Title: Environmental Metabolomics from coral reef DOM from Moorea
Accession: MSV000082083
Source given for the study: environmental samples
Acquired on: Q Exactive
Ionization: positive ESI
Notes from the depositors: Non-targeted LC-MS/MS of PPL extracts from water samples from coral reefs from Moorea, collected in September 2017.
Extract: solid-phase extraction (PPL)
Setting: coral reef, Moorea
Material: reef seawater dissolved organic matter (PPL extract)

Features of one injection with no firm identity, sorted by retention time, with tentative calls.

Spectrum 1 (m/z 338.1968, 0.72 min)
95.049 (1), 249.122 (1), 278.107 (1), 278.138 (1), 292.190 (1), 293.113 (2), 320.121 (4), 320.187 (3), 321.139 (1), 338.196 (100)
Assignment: Low-mass fragments fit 95.049 C6H7O+.

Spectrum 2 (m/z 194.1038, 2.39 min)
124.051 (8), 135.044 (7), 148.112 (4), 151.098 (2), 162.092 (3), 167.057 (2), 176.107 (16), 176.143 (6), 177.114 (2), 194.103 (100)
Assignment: Low-mass fragments fit 151.098 C7H11N4+, 148.112 C10H14N+, 124.051 C5H6N3O+.

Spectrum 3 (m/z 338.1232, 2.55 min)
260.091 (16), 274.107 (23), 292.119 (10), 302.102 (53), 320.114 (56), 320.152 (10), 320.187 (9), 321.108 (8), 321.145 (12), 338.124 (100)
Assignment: Unknown.
